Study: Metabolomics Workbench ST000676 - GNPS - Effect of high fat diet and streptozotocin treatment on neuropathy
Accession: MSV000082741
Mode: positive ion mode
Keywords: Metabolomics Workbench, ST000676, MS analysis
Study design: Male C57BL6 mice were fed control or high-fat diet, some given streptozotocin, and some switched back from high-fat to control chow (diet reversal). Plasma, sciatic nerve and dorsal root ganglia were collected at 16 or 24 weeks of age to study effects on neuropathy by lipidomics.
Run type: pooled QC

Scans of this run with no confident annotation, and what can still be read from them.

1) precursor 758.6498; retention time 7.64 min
Mz=184.0732 ab=16 annotation=C9H12O4+• | Mz=284.2952 ab=4 annotation=C18H38NO+ | Mz=302.3069 ab=2 | Mz=578.5859 ab=58 annotation=C38H76NO2+ |
Mz=596.5969 ab=100 annotation=C38H78NO3+ | Mz=740.6270 ab=4
Interpretation: Likely the lipid HexCer 38:0;O2 (C44H87NO8, [M+H]+). Confidence 0.85.

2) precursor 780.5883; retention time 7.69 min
Mz=294.3150 ab=2 | Mz=307.2993 ab=3 annotation=C21H39O+ | Mz=389.3058 ab=68 annotation=C25H41O3+ | Mz=391.3189 ab=3 annotation=C25H43O3+ |
Mz=392.2925 ab=35 | Mz=417.3365 ab=7 annotation=C27H45O3+ | Mz=512.3132 ab=6 annotation=C27H47NO6P+ | Mz=639.5718 ab=28 annotation=C43H75O3+ |
Mz=762.5721 ab=4 | Mz=780.5903 ab=100 annotation=C45H83NO7P+ precursor
Interpretation: A weak lead: PE O-40:5, C45H82NO7P, [M+H]+. Confidence 0.52.

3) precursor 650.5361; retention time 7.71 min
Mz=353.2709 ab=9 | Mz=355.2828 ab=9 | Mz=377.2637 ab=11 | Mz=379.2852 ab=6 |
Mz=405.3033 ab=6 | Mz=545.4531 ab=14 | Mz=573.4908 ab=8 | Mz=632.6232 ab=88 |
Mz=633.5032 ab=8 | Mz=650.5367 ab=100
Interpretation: Tentative composition C39H72NO6+.
